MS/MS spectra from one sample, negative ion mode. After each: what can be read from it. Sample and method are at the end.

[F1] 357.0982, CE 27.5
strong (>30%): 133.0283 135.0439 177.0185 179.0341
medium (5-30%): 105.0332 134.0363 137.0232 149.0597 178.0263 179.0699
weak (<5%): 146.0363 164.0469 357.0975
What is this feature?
Tentative composition C19H17O7-. The call may need more than this one scan.

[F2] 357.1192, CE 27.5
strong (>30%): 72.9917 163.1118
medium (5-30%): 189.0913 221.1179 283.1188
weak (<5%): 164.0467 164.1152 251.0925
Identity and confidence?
Tentative composition C16H21O9-.

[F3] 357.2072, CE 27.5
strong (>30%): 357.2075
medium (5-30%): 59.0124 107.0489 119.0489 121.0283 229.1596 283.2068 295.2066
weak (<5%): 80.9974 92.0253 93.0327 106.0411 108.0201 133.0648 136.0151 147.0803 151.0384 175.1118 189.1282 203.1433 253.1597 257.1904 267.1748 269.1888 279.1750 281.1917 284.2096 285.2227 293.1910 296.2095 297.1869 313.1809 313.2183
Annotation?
C22H29O4-; most likely C22H30O4 as [M-H]-. No structure assigned.

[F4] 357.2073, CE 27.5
strong (>30%): 243.1752 [C17H23O- loss of C5H6O3] 313.2175 [C21H29O2- loss of CO2] 357.2073 [C22H29O4- precursor]
medium (5-30%): 59.0125 85.0645 107.0489 119.0489 121.0283 203.1434 [C14H19O- loss of C8H10O3] 215.1438 [C15H19O- loss of C7H10O3]
weak (<5%): 57.0331 106.0409 227.1434 [C16H19O- loss of C6H10O3] 244.1783 295.2075
Annotation?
C22H29O4-; most likely C22H30O4 as [M-H]-. No structure assigned.

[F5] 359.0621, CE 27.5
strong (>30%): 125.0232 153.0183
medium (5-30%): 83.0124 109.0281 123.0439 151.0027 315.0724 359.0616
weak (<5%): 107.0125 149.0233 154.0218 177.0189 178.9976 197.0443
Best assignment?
Formula candidates: C16H12FN4O3S- 0.44. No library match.

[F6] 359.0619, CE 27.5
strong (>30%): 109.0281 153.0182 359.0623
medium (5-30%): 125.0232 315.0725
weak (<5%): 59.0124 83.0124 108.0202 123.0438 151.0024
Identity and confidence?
Losses from the precursor: CO2 to 315.0725. Formula candidates: C16H12FN4O3S- 0.46. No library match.

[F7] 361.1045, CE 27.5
strong (>30%): 148.0393 192.0295 [C9H6NO4- loss of C8H11NO3] 212.1078 [C14H14NO- loss of C3H3NO6] 255.1139 [C15H15N2O2- loss of C2H2O5] 343.0937 [C17H15N2O6- loss of H2O]
medium (5-30%): 59.0124 104.0492 122.0599 124.0754 134.0360 135.0444 [C8H7O2-] 179.0341 182.0606 [C12H8NO- loss of C5H9NO6] 213.1021 225.0663 [C13H9N2O2- loss of C4H8O5] 226.0743 [C13H10N2O2-•] 240.0901 273.1250 [C15H17N2O3- loss of C2O4] 299.1038 [C16H15N2O4- loss of CH2O3]
weak (<5%): 80.0491 107.0489 121.0523 132.0444 150.0546 155.1068 231.1138 [C13H15N2O2- loss of C4H2O5] 239.0830 [C14H11N2O2- loss of C3H6O5] 256.1173 313.1089
What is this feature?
C17H17N2O7-; most likely C17H18N2O7 as [M-H]-. No structure assigned.

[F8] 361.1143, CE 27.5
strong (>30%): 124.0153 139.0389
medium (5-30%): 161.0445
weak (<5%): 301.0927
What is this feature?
Tentative composition C15H21O10-. The call may need more than this one scan.

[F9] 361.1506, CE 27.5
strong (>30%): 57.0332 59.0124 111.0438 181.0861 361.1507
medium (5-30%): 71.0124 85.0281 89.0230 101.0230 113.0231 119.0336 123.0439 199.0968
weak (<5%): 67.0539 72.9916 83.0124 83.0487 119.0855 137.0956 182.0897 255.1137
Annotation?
C16H25O9-; most likely C16H26O9 as [M-H]-. No structure assigned.

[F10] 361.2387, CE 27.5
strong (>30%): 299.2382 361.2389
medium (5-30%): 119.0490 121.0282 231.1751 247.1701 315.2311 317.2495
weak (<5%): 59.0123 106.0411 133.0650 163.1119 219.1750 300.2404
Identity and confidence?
Losses from the precursor: CO2 to 317.2495. Formula candidates: C22H33O4- 0.93. Assuming C22H33O4-: fragments: 317.2495 C21H33O2-, 299.2382 C21H31O-, 247.1701 C16H23O2-, 231.1751 C16H23O-. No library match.

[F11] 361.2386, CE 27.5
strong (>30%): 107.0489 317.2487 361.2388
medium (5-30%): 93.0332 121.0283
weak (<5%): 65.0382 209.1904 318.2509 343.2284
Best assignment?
The ion is C22H33O4-.

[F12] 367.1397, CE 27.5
strong (>30%): 149.0961 173.0448 [C7H9O5- loss of C11H14O3] 261.1496 [C16H21O3- loss of C2H2O5] 349.1295 [C18H21O7- loss of H2O] 367.1403 [C18H23O8- precursor]
medium (5-30%): 59.0124 71.0488 72.9916 73.0281 93.0331 99.0438 111.0438 113.0232 119.0490 121.0645 121.1011 125.0232 137.0231 137.0594 165.0546 174.0318 [C10H6O3-•] 175.0392 186.0677 209.0451 [C10H9O5- loss of C8H14O3] 214.0992 [C14H14O2-•] 215.1435 [C15H19O- loss of C3H4O7] 230.0591 [C13H10O4-•] 231.1391 [C15H19O2- loss of C3H4O6] 232.1103 [C14H16O3-•] 233.1543 [C15H21O2- loss of C3H2O6] 243.1385 [C16H19O2- loss of C2H4O6] 247.1342 [C15H19O3- loss of C3H4O5] 276.1001 [C15H16O5-•] 287.1294 [C17H19O4- loss of CH4O4] 305.1390 [C17H21O5- loss of CH2O3] 323.1491
What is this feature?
C18H23O8-; most likely C18H24O8 as [M-H]-. No structure assigned.
Candidates for C18H24O8 [M-H]-, with the chance of each: O=C(O)C1C2CCC3CCCCC3C2C(C(=O)O)C(C(=O)O)C1C(=O)O 9%; O=C(O)C1C2CC3CCCCC3CC2C(C(=O)O)C(C(=O)O)C1C(=O)O 4%; O=C(O)C1CCC2CC3CCCC(C(=O)O)C3C(C(=O)O)C2C1C(=O)O 4%; not listed 83%

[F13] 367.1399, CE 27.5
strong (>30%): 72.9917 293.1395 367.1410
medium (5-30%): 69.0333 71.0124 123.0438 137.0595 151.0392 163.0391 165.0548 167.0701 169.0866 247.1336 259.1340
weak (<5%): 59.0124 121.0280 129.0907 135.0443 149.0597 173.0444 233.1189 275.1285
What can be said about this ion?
Tentative composition C18H23O8-.

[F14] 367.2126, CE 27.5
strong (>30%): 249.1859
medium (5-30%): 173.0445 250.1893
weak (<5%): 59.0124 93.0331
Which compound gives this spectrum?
Formula candidates: C20H31O6- 0.83. Top candidate: [M-H]- of C20H32O6. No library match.

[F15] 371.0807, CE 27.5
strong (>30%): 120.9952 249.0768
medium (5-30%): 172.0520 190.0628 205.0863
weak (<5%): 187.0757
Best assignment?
Tentative composition C16H19O8S-.

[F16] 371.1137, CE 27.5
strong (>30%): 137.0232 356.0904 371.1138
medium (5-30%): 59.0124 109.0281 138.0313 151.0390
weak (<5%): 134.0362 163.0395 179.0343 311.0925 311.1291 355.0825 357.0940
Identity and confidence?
The ion is C20H19O7-.

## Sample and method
Source given for the study: Ginkgo biloba
Acquired on: Q Exactive
Data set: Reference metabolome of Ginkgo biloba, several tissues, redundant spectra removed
